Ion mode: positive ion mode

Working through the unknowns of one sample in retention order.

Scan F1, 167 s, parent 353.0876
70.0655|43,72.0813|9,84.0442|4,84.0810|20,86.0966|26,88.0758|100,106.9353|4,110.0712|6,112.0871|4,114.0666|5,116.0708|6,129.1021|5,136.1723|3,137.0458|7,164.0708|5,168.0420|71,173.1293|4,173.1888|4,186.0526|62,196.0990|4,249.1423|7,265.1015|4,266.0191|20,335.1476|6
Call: Reads as metal adduct ion. Confidence 0.54.

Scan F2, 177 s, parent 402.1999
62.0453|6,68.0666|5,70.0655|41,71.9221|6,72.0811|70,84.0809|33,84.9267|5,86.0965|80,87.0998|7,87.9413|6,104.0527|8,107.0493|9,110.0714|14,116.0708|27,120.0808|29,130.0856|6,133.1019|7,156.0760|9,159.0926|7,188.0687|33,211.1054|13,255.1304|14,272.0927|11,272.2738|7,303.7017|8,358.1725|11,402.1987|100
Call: By mass alone: 156.0760 C6H10N3O2+, 133.1019 C10H13+, 120.0808 C8H10N+, 116.0708 C5H10NO2+, 107.0493 C7H7O+, 86.0965 C5H12N+, 84.0809 C5H10N+, 72.0811 C4H10N+, 70.0655 C4H8N+. Possible markers: 120.0808 (phenylalanine immonium), 86.0965 (leucine or isoleucine immonium), 84.0809 (lysine or pipecolate immonium).

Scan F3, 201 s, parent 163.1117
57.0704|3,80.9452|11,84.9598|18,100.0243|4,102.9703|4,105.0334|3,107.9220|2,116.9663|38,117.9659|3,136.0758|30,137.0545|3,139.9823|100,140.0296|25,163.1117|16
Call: The ion is C11H15O+. This scan alone may not settle the call. Much of the strong signal is not assigned to this ion.

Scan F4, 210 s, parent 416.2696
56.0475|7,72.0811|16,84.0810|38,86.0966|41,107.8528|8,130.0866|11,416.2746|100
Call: By mass alone: 130.0866 C6H12NO2+, 86.0966 C5H12N+, 84.0810 C5H10N+, 72.0811 C4H10N+. Possible markers: 86.0966 (leucine or isoleucine immonium), 84.0810 (lysine or pipecolate immonium).

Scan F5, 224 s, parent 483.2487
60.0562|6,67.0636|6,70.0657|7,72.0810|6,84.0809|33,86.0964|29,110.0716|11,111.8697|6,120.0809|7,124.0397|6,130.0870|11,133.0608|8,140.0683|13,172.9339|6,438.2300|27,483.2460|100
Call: By mass alone: 130.0870 C6H12NO2+, 124.0397 C6H6NO2+, 120.0809 C8H10N+, 86.0964 C5H12N+, 84.0809 C5H10N+, 72.0810 C4H10N+, 70.0657 C4H8N+. Possible markers: 120.0809 (phenylalanine immonium), 86.0964 (leucine or isoleucine immonium), 84.0809 (lysine or pipecolate immonium).

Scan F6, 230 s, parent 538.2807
86.0965|11 = C5H12N+,93.0700|7 = C7H9+,117.8801|6,120.0805|10 = C8H10N+,121.1020|6 = C9H13+,140.0692|11 = C5H11NNaO2+,148.0042|100 = C2H7NNaO3S+,156.0764|8,180.1025|16 = C10H14NO2+,199.1465|8,395.2583|9 = C21H40NaO3S+ loss of C5H5NO4,406.7039|7,502.2632|8
Call: [M+Na]+ of C26H45NO7S; a weak lead is Taurocholic acid, CC(CCC(=O)NCCS(=O)(=O)O)C1CCC2C3C(O)CC4CC(O)CCC4(C)C3CC(O)C12C or something close to it. Confidence 0.62.
Candidates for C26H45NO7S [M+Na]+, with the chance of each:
  CC(CCC(=O)NCCS(=O)(=O)O)C1CCC2C3(O)CCC4CC(O)CCC4(C)C3CC(O)C12C (8%)
  CC(CCC(=O)NCCS(=O)(=O)O)C1CCC2C3C(O)CC4CC(O)CCC4(C)C3(O)CCC12C (8%)
  Taurocholic acid, CC(CCC(=O)NCCS(=O)(=O)O)C1CCC2C3C(O)CC4CC(O)CCC4(C)C3CC(O)C12C (8%)
  CC(CCC(=O)NCCS(=O)(=O)O)C1CCC2C3CC(O)C4CC(O)CCC4(C)C3CC(O)C12C (7%)
  CC(CCC(=O)NCCS(=O)(=O)O)C1CCC2C3CC(O)C4(O)CC(O)CCC4(C)C3CCC12C (in silico) (3%)
  not listed (66%)

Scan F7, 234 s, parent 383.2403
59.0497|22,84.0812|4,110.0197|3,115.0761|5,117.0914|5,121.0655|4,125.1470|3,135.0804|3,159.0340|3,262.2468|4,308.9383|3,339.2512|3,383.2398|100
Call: Neutral losses: CO2 to 339.2512. By mass alone: 121.0655 C8H9O+, 117.0914 C6H13O2+, 115.0761 C6H11O2+, 84.0812 C5H10N+, 59.0497 C3H7O+. Possible markers: 84.0812 (lysine or pipecolate immonium).

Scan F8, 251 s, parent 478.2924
50.0211|4,70.0657|6 = C4H8N+,84.0811|7 = C5H10N+,86.0966|26 = C5H12N+,104.1071|100 = C5H14NO+,158.9847|5 = C5H4O4P+,184.0735|30 = C5H15NO4P+,271.7934|5,279.1955|6 = C17H27O3+ loss of C6H18NO4P,330.8562|5,386.4391|5
Call: Ion C23H45NO7P+, likely [M+H]+ of C23H44NO7P; structure open. Likely class: Glycerophospholipids. Confidence 0.83.

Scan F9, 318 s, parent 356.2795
60.0448|23 = C2H6NO+,67.0546|11 = C5H7+,69.0702|5 = C5H9+,81.0701|23 = C6H9+,83.0856|5 = C6H11+,85.0285|9 = C4H5O2+,90.9767|29,93.0699|8 = C7H9+,95.0856|30 = C7H11+,107.0859|8 = C8H11+,109.1012|14 = C8H13+,119.0856|7 = C9H11+,121.1011|9 = C9H13+,123.1169|6 = C9H15+,133.1013|8 = C10H13+,135.1168|14 = C10H15+,147.1166|7 = C11H15+,149.1324|9 = C11H17+,158.1540|5 = C9H20NO+ loss of C11H18O3,161.1326|7 = C12H17+ loss of C8H21NO4,201.1643|5,220.9346|20,243.2113|6 = C18H27+ loss of C2H11NO4,261.1848|5 = C17H25O2+ loss of C3H13NO2,288.9215|6,296.2593|8 = C18H34NO2+ loss of C2H4O2,314.2678|12 = C18H36NO3+ loss of C2H2O,356.2801|100 = C20H38NO4+ (precursor)
Call: Ion C20H38NO4+, likely [M+H]+ of C20H37NO4; structure open. Confidence 0.74.

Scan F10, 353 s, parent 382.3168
52.0548|6,57.0705|6 = C4H9+,71.0860|28 = C5H11+,85.1015|9 = C6H13+,89.0598|100 = C4H9O2+,133.0860|41 = C6H13O3+,153.9964|6,177.1134|7,239.1503|10,291.6892|7,365.2476|8,365.2896|14 = C19H41O6+ loss of NH3
Call: [M+NH4]+ of C19H40O6; a weak lead is 3,6,9,12,15-Pentaoxatetracosan-1-ol, CCCCCCCCCOCCOCCOCCOCCOCCO or something close to it. Confidence 0.51.
Candidates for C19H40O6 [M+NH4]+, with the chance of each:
  3,6,9,12,15-Pentaoxatetracosan-1-ol, CCCCCCCCCOCCOCCOCCOCCOCCO (37%)
  CCC(C)CCCCCOCCOCCOCCOCCOCCO (7%)
  CCCCCCC(C)COCCOCCOCCOCCOCCO (7%)
  CCCC(C)CCCCOCCOCCOCCOCCOCCO (5%)
  CCCCCC(C)CCOCCOCCOCCOCCOCCO (5%)
  not listed (39%)

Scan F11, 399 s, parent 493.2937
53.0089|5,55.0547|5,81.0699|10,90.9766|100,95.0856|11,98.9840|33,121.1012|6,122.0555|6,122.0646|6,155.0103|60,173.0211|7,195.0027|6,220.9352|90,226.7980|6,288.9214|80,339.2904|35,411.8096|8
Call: By mass alone: 121.1012 C9H13+, 95.0856 C7H11+, 81.0699 C6H9+, 55.0547 C4H7+.

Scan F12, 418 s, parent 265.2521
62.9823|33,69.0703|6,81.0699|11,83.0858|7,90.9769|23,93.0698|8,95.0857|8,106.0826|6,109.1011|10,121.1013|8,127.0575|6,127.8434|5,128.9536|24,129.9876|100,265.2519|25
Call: The ion is C18H33O+. This scan alone may not settle the call. Much of the strong signal is not assigned to this ion.
